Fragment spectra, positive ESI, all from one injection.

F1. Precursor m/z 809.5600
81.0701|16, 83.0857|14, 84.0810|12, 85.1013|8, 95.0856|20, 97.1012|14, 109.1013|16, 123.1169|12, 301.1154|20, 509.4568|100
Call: Fragments with one fitting formula: 123.1169 C9H15+, 109.1013 C8H13+, 97.1012 C7H13+, 95.0856 C7H11+, 85.1013 C6H13+, 84.0810 C5H10N+, 83.0857 C6H11+, 81.0701 C6H9+. tR 5.5 min.

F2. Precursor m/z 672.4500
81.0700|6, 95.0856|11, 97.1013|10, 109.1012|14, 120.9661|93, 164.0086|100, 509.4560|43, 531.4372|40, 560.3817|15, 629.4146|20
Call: Fragments with one fitting formula: 109.1012 C8H13+, 97.1013 C7H13+, 95.0856 C7H11+, 81.0700 C6H9+. tR 6.8 min.

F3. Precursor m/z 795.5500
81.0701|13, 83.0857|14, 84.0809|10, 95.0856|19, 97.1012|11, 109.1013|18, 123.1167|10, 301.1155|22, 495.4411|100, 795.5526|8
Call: Fragments with one fitting formula: 123.1167 C9H15+, 109.1013 C8H13+, 97.1012 C7H13+, 95.0856 C7H11+, 84.0809 C5H10N+, 83.0857 C6H11+, 81.0701 C6H9+. tR 5.5 min.

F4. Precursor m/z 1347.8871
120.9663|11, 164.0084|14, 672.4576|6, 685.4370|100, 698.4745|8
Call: Tentative composition C84H126NaO8P2+. Another ion of the same compound would help confirm this. Much of the strong signal is not assigned to this ion. tR 7.7 min.

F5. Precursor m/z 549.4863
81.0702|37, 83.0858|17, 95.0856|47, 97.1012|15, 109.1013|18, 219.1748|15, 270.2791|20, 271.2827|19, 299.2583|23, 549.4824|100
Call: Candidate ion formulas, none certain: C35H65O4+ 0.24. Fragments with one fitting formula: 109.1013 C8H13+, 97.1012 C7H13+, 95.0856 C7H11+, 83.0858 C6H11+, 81.0702 C6H9+. tR 5.6 min.

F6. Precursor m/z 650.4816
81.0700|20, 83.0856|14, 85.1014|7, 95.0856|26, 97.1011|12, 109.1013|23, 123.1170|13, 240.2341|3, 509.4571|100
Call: Candidate ion formulas, none certain: C41H64NO5+ 0.10. Fragments with one fitting formula: 123.1170 C9H15+, 109.1013 C8H13+, 97.1011 C7H13+, 95.0856 C7H11+, 85.1014 C6H13+, 83.0856 C6H11+, 81.0700 C6H9+. tR 6.1 min.

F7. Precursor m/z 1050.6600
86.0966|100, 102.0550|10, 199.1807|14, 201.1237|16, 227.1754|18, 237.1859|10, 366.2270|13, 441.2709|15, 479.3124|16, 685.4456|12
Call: Fragments with one fitting formula: 102.0550 C4H8NO2+, 86.0966 C5H12N+. Often a marker: 86.0966 (leucine or isoleucine immonium); isomers are possible. tR 5.6 min.

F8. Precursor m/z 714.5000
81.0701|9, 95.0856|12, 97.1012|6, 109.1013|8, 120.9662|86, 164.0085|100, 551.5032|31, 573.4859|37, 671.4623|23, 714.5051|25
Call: Fragments with one fitting formula: 109.1013 C8H13+, 97.1012 C7H13+, 95.0856 C7H11+, 81.0701 C6H9+. tR 7.7 min.

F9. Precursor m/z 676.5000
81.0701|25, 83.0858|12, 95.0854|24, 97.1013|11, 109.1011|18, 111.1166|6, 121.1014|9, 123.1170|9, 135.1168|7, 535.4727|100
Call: Candidate ion formulas, none certain: C36H70NO10+ 0.67. The first would be C36H66O10 as [M+NH4]+. If C36H70NO10+: fragment formulas: 535.4727 C34H63O4+, 135.1168 C10H15+, 123.1170 C9H15+, 121.1014 C9H13+, 111.1166 C8H15+, 109.1011 C8H13+, 97.1013 C7H13+, 95.0854 C7H11+, 83.0858 C6H11+, 81.0701 C6H9+. tR 7.6 min.

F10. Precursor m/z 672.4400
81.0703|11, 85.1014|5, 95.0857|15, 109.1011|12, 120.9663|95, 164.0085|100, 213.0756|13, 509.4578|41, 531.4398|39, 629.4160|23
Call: Fragments with one fitting formula: 109.1011 C8H13+, 95.0857 C7H11+, 81.0703 C6H9+. tR 6.6 min.

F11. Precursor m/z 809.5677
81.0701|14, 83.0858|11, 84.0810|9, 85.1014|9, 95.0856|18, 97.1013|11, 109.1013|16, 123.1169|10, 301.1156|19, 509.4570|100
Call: Likely formula C41H81N2O11P ([M+H]+, ion C41H82N2O11P+). (p = 0.90). tR 7.7 min.
Fragment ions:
- 81.0701 C6H9+
- 83.0858 C6H11+
- 84.0810 C5H10N+
- 85.1014 C6H13+
- 95.0856 C7H11+
- 97.1013 C7H13+
- 109.1013 C8H13+
- 123.1169 C9H15+
- 509.4570 C32H61O4+
Ranked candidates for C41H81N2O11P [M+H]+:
- CCCCCCCCCCCCCCC(=O)OCC(COP(=O)(O)OCC(O)COC(=O)C(N)CCCCN)OC(=O)CCCCCCCCCCCCC 0.26
- CCCCCCCCCCCCCCC(=O)OC(COC(=O)CCCCCCCCCCCCC)COP(=O)(O)OCC(O)COC(=O)C(N)CCCCN (in silico) 0.13
- none of these 0.61

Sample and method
Species: Bacillus subtilis
Instrument: Q Exactive
Preparation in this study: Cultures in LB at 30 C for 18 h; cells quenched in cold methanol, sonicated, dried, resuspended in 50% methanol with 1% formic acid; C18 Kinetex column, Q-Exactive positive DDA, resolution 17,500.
This injection: medium: LB
Title: Bacilus subtilis fungus interaction II
Accession: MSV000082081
